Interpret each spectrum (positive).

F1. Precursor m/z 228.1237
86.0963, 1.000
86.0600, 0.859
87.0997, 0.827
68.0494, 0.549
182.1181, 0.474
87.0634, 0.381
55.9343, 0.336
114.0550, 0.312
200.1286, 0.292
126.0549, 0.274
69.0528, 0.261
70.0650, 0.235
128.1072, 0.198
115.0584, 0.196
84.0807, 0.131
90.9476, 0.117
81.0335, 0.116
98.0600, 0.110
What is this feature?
Tentative composition C11H18NO4+. Confidence 0.77. Retention time: 0.6 min.
Peaks: 68.0494 C4H6N+; 70.0650 C4H8N+; 81.0335 C5H5O+; 84.0807 C5H10N+; 86.0600 C4H8NO+; 86.0963 C5H12N+; 98.0600 C5H8NO+; 114.0550 C5H8NO2+; 126.0549 C6H8NO2+; 128.1072 C7H14NO+; 182.1181 C10H16NO2+ loss of CH2O2; 200.1286 C10H18NO3+ loss of CO

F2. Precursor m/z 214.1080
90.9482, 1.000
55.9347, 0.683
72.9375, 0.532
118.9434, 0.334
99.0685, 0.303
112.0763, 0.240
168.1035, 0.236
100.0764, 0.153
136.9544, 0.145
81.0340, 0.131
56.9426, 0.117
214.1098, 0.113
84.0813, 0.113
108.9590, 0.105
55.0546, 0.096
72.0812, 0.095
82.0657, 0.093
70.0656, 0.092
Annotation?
Tentative composition C10H16NO4+. Some main peaks are unassigned, so the spectrum may be mixed. Retention time: 0.6 min.

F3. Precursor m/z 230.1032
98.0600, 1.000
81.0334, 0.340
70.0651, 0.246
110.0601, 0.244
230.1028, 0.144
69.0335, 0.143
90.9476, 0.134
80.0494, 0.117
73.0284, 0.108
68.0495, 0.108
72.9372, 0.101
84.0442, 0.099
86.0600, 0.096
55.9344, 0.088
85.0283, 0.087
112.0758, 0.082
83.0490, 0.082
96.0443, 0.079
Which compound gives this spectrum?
Tentative composition C10H16NO5+. Confidence 0.82. Retention time: 0.6 min.
Peaks: 68.0495 C4H6N+; 69.0335 C4H5O+; 70.0651 C4H8N+; 73.0284 C3H5O2+; 80.0494 C5H6N+; 81.0334 C5H5O+; 83.0490 C5H7O+; 84.0442 C4H6NO+; 85.0283 C4H5O2+; 86.0600 C4H8NO+; 96.0443 C5H6NO+; 98.0600 C5H8NO+; 110.0601 C6H8NO+; 112.0758 C6H10NO+; 230.1028 C10H16NO5+ precursor

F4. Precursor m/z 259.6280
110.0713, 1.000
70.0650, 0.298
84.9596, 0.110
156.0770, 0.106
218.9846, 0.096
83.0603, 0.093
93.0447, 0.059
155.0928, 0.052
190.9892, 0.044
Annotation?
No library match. Formula: undetermined. Retention time: 0.7 min.

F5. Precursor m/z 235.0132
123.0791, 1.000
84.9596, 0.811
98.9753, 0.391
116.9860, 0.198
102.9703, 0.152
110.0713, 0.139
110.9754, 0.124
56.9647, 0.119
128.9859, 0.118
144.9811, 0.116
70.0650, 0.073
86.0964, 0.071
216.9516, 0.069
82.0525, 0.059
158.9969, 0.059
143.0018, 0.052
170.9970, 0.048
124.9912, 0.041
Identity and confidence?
Reads as calcium adduct ion (CaC6H11O7+). Confidence 0.60. Retention time: 0.7 min.

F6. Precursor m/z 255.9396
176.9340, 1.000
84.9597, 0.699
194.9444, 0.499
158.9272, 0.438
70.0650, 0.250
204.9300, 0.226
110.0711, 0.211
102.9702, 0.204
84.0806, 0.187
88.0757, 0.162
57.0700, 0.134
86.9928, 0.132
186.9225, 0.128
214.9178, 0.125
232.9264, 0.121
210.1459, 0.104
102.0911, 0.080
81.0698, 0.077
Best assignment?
Likely inorganic or metal-containing ion. Confidence 0.80. Retention time: 0.7 min.

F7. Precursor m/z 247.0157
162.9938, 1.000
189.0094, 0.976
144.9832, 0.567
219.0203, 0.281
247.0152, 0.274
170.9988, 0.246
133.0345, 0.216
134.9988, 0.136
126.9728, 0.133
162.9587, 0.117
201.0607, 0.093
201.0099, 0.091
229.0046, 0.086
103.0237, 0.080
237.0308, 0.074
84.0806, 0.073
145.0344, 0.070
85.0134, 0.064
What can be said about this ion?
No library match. Candidate ion formulas, none certain: C12H8O4P+ 0.43; C13H8ClO3+ 0.09. Mass differences fit CO to 219.0203. Retention time: 0.7 min.

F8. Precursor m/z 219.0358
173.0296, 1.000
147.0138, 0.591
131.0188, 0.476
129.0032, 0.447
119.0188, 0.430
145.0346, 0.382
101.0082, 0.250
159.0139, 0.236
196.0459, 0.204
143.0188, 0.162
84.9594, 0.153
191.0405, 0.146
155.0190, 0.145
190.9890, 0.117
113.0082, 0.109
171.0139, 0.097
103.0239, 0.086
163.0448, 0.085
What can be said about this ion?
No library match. Formula: undetermined. Mass differences fit CO to 191.0405, CH2O2 to 173.0296, C2H4O2 to 159.0139, C2H2O3 to 145.0346. Retention time: 0.7 min.

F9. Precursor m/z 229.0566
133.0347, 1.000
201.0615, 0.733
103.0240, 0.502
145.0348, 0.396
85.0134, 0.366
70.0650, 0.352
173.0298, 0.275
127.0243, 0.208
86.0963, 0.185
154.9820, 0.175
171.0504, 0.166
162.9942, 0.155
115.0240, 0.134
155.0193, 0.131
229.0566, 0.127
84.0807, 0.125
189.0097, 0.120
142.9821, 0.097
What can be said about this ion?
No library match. Formula: undetermined. Mass differences fit CO to 201.0615. By mass alone: 70.0650 C4H8N+. Retention time: 0.7 min.

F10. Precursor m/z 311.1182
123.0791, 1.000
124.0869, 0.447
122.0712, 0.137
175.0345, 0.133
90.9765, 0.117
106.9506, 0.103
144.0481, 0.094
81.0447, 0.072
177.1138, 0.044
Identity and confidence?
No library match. Candidate ion formulas, none certain: C13H19N4O3S+ 0.17. By mass alone: 124.0869 C6H10N3+, 122.0712 C6H8N3+, 81.0447 C4H5N2+. Retention time: 0.7 min.

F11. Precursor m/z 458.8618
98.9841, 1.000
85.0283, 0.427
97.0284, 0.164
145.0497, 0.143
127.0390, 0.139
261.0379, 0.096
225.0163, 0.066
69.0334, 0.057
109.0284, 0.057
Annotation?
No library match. Formula: undetermined. By mass alone: 127.0390 C6H7O3+, 109.0284 C6H5O2+, 97.0284 C5H5O2+, 85.0283 C4H5O2+, 69.0334 C4H5O+. Retention time: 0.8 min.

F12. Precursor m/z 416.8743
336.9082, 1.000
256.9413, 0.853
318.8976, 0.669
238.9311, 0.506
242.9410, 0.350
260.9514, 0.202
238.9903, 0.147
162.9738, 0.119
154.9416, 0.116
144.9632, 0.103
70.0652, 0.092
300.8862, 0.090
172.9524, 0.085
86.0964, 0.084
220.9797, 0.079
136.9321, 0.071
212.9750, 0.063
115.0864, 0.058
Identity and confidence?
Likely inorganic or metal-containing ion. Confidence 0.80. Retention time: 0.8 min.

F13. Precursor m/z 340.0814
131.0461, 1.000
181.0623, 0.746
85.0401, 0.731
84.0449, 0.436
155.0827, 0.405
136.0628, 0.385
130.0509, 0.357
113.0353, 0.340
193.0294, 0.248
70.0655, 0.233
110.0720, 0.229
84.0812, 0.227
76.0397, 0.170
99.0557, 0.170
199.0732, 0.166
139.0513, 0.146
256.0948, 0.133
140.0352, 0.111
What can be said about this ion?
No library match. Formula: undetermined. By mass alone: 99.0557 C4H7N2O+, 85.0401 C3H5N2O+, 84.0812 C5H10N+, 84.0449 C4H6NO+, 76.0397 C2H6NO2+, 70.0655 C4H8N+. Retention time: 0.9 min.

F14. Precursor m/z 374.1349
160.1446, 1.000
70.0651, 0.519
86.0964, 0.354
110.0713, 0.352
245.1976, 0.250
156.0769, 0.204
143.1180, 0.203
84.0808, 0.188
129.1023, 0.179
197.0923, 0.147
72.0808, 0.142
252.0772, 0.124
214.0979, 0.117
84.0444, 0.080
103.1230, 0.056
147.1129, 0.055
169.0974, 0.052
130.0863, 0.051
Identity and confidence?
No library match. Candidate ion formulas, none certain: C18H20N3O6+ 0.68. If right, neutral C18H19N3O6, [M+H]+. If C18H20N3O6+: main product ions: 252.0772 C14H10N3O2+, 214.0979 C12H12N3O+, 197.0923 C9H13N2O3+, 169.0974 C8H13N2O2+, 156.0769 C6H10N3O2+, 130.0863 C6H12NO2+, 129.1023 C6H13N2O+, 110.0713 C5H8N3+, 86.0964 C5H12N+, 84.0808 C5H10N+, 84.0444 C4H6NO+, 72.0808 C4H10N+, 70.0651 C4H8N+. Retention time: 0.9 min.

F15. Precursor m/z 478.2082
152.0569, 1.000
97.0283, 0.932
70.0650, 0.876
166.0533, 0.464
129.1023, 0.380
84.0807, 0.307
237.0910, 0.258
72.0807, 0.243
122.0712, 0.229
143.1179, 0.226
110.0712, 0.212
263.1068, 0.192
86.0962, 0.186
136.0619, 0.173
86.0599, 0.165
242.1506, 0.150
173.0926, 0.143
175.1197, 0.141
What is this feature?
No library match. Formula: undetermined. By mass alone: 143.1179 C7H15N2O+, 129.1023 C6H13N2O+, 122.0712 C6H8N3+, 110.0712 C5H8N3+, 86.0962 C5H12N+, 86.0599 C4H8NO+, 84.0807 C5H10N+, 72.0807 C4H10N+, 70.0650 C4H8N+. Retention time: 0.9 min.

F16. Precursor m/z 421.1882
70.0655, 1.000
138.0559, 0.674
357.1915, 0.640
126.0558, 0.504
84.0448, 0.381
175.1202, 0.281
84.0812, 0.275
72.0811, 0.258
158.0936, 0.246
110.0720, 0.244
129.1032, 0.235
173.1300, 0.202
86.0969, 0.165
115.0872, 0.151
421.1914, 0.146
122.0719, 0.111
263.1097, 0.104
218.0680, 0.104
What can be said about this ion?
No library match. Candidate ion formulas, none certain: C20H26FN4O5+ 0.85. If right, neutral C20H25FN4O5, [M+H]+. If C20H26FN4O5+: main product ions: 129.1032 C6H13N2O+, 115.0872 C5H11N2O+, 86.0969 C5H12N+, 84.0812 C5H10N+, 84.0448 C4H6NO+, 72.0811 C4H10N+, 70.0655 C4H8N+. Retention time: 0.9 min.

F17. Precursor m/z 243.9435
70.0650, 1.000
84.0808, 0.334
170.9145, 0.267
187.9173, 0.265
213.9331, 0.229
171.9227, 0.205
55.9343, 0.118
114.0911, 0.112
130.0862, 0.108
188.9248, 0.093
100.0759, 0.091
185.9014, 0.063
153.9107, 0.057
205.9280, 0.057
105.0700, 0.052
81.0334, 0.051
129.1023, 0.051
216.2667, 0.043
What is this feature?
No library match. Formula: undetermined. Mass differences fit CH2O to 213.9331. Retention time: 1.0 min.

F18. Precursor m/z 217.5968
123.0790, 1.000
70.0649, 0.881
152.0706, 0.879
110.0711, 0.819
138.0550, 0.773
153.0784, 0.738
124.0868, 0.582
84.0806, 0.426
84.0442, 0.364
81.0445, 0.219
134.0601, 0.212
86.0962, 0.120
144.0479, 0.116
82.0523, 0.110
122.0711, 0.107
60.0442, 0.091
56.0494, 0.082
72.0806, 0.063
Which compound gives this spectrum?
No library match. Formula: undetermined. Retention time: 1.1 min.

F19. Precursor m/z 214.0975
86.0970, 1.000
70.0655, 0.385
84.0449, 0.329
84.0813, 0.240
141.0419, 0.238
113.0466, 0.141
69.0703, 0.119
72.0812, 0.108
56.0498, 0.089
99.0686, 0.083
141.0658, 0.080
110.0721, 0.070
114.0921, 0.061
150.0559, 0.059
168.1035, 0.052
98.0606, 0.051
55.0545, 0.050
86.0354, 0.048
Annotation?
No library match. Candidate ion formulas, none certain: C12H12N3O+ 0.83. If right, neutral C12H11N3O, [M+H]+. If C12H12N3O+: peaks explained: 110.0721 C5H8N3+, 98.0606 C5H8NO+, 84.0449 C4H6NO+, 70.0655 C4H8N+, 56.0498 C3H6N+, 55.0545 C4H7+. Retention time: 1.1 min.

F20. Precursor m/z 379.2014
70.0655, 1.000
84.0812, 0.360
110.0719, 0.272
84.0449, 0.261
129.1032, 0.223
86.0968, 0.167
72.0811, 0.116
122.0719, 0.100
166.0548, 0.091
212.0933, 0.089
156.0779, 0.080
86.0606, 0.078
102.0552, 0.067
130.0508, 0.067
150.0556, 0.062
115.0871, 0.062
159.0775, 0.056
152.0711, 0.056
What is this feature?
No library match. Formula: undetermined. By mass alone: 152.0711 C8H10NO2+, 115.0871 C5H11N2O+, 102.0552 C4H8NO2+, 86.0968 C5H12N+, 86.0606 C4H8NO+, 84.0812 C5H10N+, 84.0449 C4H6NO+, 72.0811 C4H10N+, 70.0655 C4H8N+. Retention time: 1.1 min.

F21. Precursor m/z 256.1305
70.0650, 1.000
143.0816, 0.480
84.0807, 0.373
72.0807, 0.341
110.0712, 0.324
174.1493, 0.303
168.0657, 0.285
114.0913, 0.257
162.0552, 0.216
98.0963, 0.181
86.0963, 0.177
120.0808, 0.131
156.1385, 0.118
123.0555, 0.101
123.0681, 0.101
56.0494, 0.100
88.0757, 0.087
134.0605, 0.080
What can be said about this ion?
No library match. Formula: undetermined. Mass differences fit C6H10O4 to 110.0712. By mass alone: 174.1493 C9H20NO2+, 168.0657 C8H10NO3+, 156.1385 C9H18NO+, 143.0816 C6H11N2O2+, 123.0555 C6H7N2O+, 120.0808 C8H10N+, 114.0913 C6H12NO+, 110.0712 C5H8N3+, 98.0963 C6H12N+, 88.0757 C4H10NO+, 86.0963 C5H12N+, 84.0807 C5H10N+, 72.0807 C4H10N+, 70.0650 C4H8N+, 56.0494 C3H6N+. Retention time: 1.1 min.

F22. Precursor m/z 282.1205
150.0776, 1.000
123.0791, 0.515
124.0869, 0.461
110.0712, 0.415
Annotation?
Ion formula C11H16N5O4+; adduct and structure open. A better scan would help confirm this. Confidence 0.93. Retention time: 1.2 min.
Peaks: 110.0712 C5H8N3+; 123.0791 C6H9N3+•; 124.0869 C6H10N3+; 150.0776 C6H8N5+

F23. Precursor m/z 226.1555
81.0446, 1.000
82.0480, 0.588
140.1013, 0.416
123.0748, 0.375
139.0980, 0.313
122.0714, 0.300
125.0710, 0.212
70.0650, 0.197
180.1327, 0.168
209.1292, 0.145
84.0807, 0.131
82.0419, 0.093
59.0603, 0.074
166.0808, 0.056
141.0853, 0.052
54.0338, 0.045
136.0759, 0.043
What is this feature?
C11H20N3O2+; most likely C11H19N3O2 as [M+H]+. No structure assigned. Likely class: Carboxylic acids and derivatives. Confidence 0.85. Retention time: 1.2 min.
Peaks: 54.0338 C3H4N+; 59.0603 C2H7N2+; 70.0650 C4H8N+; 81.0446 C4H5N2+; 84.0807 C5H10N+; 122.0714 C6H8N3+; 125.0710 C6H9N2O+; 136.0759 C8H10NO+ loss of C3H10N2O; 209.1292 C11H17N2O2+ loss of NH3

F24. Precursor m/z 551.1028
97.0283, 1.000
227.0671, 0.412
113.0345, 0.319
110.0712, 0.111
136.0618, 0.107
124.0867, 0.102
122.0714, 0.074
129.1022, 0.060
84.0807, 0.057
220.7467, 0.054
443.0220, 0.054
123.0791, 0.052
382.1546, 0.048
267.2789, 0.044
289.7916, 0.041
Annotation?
C18H24N4O14P+; most likely C18H23N4O14P as [M+H]+. No structure assigned. Confidence 0.82. Retention time: 1.2 min.
Peaks: 84.0807 C5H10N+; 97.0283 C5H5O2+; 110.0712 C5H8N3+; 113.0345 C4H5N2O2+; 122.0714 C6H8N3+; 124.0867 C6H10N3+; 129.1022 C6H13N2O+
Ranked candidates for C18H23N4O14P [M+H]+: 46% Uridylyl-(3',5')-uridine, O=c1ccn(C2OC(COP(=O)(O)OC3C(CO)OC(n4ccc(=O)[nH]c4=O)C3O)C(O)C2O)c(=O)[nH]1; 13% O=c1ccn(C2OC(COP(=O)(O)OC3C(O)C(CO)OC3n3ccc(=O)[nH]c3=O)C(O)C2O)c(=O)[nH]1; 9% O=c1ccn(C2OC(COP(=O)(O)OCC3OC(n4ccc(=O)[nH]c4=O)C(O)C3O)C(O)C2O)c(=O)[nH]1; 4% O=c1ccn(C2OC(COP(=O)(O)C3(O)C(CO)OC(n4ccc(=O)[nH]c4=O)C3O)C(O)C2O)c(=O)[nH]1; 28% other

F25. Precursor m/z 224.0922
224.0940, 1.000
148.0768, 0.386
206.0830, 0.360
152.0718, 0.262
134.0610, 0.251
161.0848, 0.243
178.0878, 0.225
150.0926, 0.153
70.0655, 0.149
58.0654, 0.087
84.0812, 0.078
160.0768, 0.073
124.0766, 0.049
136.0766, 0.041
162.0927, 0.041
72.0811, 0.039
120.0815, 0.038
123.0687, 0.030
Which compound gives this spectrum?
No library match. Formula: undetermined. Mass differences fit CH2O2 + H2O to 160.0768, C2H2O3 to 150.0926. By mass alone: 120.0815 C8H10N+, 84.0812 C5H10N+, 72.0811 C4H10N+, 70.0655 C4H8N+, 58.0654 C3H8N+. Retention time: 1.2 min.

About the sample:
Organism or sample type: Escherichia coli
Acquired on: Orbitrap ID-X
Study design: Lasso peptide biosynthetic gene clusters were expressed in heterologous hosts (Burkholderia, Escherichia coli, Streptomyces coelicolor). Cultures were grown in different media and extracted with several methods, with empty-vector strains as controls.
Sample metadata: extract: XAD resin; method: Orbitrap ID-X LC-MS/MS
Title: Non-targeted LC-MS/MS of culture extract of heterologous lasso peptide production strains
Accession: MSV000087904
